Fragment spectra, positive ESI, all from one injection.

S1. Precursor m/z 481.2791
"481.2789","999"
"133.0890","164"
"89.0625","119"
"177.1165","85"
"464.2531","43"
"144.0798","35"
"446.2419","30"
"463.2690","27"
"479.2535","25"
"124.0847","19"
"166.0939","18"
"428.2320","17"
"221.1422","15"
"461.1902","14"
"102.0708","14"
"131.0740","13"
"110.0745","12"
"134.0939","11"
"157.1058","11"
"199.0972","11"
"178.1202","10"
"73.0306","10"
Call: Mass differences fit NH3 to 464.2531, H2O to 463.2690. No confident formula. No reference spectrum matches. Observed at 263 s.

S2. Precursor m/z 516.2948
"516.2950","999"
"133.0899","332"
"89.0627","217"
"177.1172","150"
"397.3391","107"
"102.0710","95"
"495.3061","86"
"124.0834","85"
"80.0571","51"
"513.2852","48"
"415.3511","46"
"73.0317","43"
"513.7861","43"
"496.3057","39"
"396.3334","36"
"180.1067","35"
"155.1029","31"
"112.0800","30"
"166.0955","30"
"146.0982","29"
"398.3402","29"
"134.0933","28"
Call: Small ions: 146.0982 C10H12N+. No confident formula. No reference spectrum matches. Observed at 268 s.

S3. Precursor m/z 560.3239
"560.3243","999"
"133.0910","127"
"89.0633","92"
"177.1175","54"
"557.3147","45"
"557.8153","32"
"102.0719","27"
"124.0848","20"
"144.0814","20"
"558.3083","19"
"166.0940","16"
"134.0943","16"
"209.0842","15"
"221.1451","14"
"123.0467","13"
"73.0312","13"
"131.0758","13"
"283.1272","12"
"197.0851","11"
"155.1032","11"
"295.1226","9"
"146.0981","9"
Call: Small ions: 146.0981 C10H12N+, 144.0814 C10H10N+. No confident formula. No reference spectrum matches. Observed at 272 s.

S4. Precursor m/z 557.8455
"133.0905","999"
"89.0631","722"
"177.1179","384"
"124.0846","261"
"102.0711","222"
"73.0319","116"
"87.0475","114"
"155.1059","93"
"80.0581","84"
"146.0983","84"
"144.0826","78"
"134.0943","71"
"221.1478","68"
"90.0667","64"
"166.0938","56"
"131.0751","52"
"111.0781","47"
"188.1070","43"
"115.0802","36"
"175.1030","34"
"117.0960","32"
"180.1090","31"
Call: Small ions: 146.0983 C10H12N+, 144.0826 C10H10N+. No confident formula. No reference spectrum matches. Observed at 273 s.

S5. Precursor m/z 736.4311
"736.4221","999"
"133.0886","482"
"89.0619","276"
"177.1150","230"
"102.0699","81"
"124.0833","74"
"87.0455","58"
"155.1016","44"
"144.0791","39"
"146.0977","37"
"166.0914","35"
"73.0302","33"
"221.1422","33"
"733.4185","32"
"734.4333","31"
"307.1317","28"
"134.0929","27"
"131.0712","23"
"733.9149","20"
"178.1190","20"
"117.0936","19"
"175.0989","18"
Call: Small ions: 146.0977 C10H12N+, 87.0455 C4H7O2+. No confident formula. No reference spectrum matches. Observed at 289 s.

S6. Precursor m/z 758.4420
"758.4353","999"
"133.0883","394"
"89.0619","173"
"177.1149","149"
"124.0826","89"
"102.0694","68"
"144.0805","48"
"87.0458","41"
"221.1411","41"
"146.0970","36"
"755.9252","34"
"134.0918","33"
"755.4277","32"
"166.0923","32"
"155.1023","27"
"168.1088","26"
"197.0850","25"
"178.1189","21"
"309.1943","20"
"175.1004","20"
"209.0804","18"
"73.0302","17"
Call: Small ions: 146.0970 C10H12N+, 87.0458 C4H7O2+. No confident formula. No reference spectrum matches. Observed at 290 s.

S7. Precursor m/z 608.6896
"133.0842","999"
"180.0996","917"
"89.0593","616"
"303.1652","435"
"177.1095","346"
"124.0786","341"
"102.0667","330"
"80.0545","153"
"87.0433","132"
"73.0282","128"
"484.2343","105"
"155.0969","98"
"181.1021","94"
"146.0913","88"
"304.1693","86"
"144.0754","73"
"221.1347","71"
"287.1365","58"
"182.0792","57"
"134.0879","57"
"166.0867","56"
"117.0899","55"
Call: Small ions: 102.0667 C3H8N3O+, 73.0282 C3H5O2+. No confident formula. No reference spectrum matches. Observed at 301 s.

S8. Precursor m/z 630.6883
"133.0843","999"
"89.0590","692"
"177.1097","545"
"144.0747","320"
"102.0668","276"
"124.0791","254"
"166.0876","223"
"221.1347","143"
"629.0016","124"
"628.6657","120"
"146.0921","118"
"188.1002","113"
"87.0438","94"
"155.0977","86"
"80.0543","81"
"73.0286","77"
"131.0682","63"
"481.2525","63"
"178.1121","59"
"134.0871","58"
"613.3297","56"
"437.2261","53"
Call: Small ions: 102.0668 C3H8N3O+, 87.0438 C4H7O2+, 73.0286 C3H5O2+. No confident formula. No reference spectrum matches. Observed at 301 s.

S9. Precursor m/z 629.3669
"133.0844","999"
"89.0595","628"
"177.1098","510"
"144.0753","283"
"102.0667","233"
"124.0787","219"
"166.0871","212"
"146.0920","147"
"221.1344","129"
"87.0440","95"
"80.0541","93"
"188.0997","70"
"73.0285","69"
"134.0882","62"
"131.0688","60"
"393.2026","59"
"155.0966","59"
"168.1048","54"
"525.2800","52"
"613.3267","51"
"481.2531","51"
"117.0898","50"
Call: Small ions: 102.0667 C3H8N3O+, 89.0595 C4H9O2+, 87.0440 C4H7O2+, 73.0285 C3H5O2+. Commonly read as 89.0595 (polyethylene glycol unit), though other structures fit. No confident formula. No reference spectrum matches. Observed at 301 s.

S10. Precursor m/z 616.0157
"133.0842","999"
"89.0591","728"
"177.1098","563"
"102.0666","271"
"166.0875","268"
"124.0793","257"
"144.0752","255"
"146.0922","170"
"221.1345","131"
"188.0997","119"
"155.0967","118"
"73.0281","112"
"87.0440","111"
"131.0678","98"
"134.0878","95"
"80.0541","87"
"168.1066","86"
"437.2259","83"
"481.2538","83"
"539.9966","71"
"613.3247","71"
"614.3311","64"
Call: Small ions: 102.0666 C3H8N3O+, 87.0440 C4H7O2+, 73.0281 C3H5O2+. No confident formula. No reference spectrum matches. Observed at 301 s.

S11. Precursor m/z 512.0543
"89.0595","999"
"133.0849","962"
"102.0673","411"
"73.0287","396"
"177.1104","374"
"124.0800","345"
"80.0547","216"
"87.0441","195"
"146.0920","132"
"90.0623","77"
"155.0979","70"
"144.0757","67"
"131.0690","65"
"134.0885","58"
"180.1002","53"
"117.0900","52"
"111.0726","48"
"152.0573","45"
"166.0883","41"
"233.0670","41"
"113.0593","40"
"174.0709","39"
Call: Small ions: 89.0595 C4H9O2+, 87.0441 C4H7O2+, 73.0287 C3H5O2+. Commonly read as 89.0595 (polyethylene glycol unit), though other structures fit. No confident formula. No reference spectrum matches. Observed at 305 s.

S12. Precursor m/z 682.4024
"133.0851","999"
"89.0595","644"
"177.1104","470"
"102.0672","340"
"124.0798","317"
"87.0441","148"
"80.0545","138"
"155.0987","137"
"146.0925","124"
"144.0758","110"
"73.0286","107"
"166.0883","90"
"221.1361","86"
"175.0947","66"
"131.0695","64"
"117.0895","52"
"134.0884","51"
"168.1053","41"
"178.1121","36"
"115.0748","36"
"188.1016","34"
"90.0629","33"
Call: Small ions: 89.0595 C4H9O2+, 87.0441 C4H7O2+, 73.0286 C3H5O2+. Commonly read as 89.0595 (polyethylene glycol unit), though other structures fit. No confident formula. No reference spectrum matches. Observed at 306 s.

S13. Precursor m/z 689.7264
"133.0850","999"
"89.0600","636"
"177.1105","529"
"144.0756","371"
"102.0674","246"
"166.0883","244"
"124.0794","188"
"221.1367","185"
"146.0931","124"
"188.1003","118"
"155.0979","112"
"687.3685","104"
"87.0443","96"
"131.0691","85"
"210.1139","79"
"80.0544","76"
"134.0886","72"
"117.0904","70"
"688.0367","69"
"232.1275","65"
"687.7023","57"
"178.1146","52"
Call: Small ions: 146.0931 C5H12N3O2+, 89.0600 C4H9O2+, 87.0443 C4H7O2+. Commonly read as 89.0600 (polyethylene glycol unit), though other structures fit. No confident formula. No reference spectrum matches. Observed at 306 s.

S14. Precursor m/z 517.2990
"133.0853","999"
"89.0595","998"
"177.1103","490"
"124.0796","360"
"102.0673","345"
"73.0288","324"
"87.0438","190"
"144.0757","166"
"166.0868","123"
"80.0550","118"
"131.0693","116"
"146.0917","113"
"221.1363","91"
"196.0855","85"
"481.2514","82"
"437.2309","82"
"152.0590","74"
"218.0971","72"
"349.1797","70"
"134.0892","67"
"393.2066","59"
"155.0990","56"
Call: Small ions: 89.0595 C4H9O2+, 87.0438 C4H7O2+, 73.0288 C3H5O2+. Commonly read as 89.0595 (polyethylene glycol unit), though other structures fit. No confident formula. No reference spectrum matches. Observed at 306 s.

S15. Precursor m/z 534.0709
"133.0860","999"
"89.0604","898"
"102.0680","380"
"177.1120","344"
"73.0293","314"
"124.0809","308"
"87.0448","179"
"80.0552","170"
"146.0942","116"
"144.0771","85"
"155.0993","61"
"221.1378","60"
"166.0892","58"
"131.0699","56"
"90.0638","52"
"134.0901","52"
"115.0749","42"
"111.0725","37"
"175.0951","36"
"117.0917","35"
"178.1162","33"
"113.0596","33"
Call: Small ions: 144.0771 C5H10N3O2+, 89.0604 C4H9O2+, 87.0448 C4H7O2+, 73.0293 C3H5O2+. Commonly read as 89.0604 (polyethylene glycol unit), though other structures fit. No confident formula. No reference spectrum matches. Observed at 307 s.

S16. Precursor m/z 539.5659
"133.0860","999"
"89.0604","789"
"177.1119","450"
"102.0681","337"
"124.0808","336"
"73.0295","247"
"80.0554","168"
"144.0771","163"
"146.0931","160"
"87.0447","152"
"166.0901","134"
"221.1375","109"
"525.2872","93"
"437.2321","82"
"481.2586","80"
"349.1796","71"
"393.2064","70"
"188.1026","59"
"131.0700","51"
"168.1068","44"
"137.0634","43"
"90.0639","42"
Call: Small ions: 146.0931 C5H12N3O2+, 144.0771 C5H10N3O2+, 89.0604 C4H9O2+, 87.0447 C4H7O2+, 73.0295 C3H5O2+. Commonly read as 89.0604 (polyethylene glycol unit), though other structures fit. No confident formula. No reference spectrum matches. Observed at 308 s.

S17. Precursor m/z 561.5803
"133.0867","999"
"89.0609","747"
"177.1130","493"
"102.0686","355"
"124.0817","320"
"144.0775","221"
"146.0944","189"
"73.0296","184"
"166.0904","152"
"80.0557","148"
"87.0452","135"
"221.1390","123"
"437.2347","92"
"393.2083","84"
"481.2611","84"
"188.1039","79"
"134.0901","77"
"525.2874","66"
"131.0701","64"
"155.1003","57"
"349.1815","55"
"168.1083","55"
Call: Small ions: 144.0775 C5H10N3O2+, 89.0609 C4H9O2+, 87.0452 C4H7O2+, 73.0296 C3H5O2+. Commonly read as 89.0609 (polyethylene glycol unit), though other structures fit. No confident formula. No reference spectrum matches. Observed at 309 s.

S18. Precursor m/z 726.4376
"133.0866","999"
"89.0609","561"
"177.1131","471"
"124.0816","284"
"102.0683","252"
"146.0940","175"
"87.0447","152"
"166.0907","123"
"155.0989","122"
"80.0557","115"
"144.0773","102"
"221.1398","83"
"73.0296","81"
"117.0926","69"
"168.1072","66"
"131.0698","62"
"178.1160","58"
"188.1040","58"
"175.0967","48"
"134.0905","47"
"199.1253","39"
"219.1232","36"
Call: Small ions: 144.0773 C5H10N3O2+, 117.0926 C6H13O2+, 89.0609 C4H9O2+, 87.0447 C4H7O2+, 73.0296 C3H5O2+. Commonly read as 89.0609 (polyethylene glycol unit), though other structures fit. No confident formula. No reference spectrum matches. Observed at 309 s.

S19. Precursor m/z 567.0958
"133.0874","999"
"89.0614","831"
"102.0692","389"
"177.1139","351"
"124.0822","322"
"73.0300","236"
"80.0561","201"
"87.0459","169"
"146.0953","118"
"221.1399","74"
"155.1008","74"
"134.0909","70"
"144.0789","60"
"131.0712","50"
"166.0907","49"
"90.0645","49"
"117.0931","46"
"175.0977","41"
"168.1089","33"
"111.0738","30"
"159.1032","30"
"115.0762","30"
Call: Small ions: 133.0874 C6H13O3+, 89.0614 C4H9O2+, 73.0300 C3H5O2+. Commonly read as 133.0874 (polyethylene glycol unit), 89.0614 (polyethylene glycol unit), though other structures fit. No confident formula. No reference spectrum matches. Observed at 310 s.

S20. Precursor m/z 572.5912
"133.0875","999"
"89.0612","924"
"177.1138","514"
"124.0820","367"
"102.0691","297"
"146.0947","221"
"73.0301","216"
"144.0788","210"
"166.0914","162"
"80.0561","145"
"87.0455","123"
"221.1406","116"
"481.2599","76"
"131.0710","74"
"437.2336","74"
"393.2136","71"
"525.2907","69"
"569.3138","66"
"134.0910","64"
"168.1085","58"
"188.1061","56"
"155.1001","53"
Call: Small ions: 133.0875 C6H13O3+, 89.0612 C4H9O2+, 87.0455 C4H7O2+. Commonly read as 133.0875 (polyethylene glycol unit), 89.0612 (polyethylene glycol unit), though other structures fit. No confident formula. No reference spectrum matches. Observed at 311 s.

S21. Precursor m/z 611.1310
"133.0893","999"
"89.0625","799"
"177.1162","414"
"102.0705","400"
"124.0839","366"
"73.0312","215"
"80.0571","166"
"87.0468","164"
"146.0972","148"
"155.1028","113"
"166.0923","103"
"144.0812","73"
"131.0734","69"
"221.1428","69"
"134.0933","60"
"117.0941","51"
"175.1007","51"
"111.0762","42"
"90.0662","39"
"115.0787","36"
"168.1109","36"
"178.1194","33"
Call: Small ions: 146.0972 C10H12N+, 144.0812 C10H10N+. No confident formula. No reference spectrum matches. Observed at 313 s.

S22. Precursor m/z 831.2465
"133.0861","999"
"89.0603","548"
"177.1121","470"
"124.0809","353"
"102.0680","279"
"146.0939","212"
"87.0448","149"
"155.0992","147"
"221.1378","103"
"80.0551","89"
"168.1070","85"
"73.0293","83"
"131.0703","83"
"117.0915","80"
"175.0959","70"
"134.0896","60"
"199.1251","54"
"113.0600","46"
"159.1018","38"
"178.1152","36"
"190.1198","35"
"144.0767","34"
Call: Small ions: 89.0603 C4H9O2+, 87.0448 C4H7O2+, 73.0293 C3H5O2+. Commonly read as 89.0603 (polyethylene glycol unit), though other structures fit. No confident formula. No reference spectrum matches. Observed at 326 s.

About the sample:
Species named by the depositors: Homo sapiens
Instrument: maXis
This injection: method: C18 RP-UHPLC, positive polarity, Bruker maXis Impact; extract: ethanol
Project: CIAO C18-LC-MS/MS Positive Polarity
MassIVE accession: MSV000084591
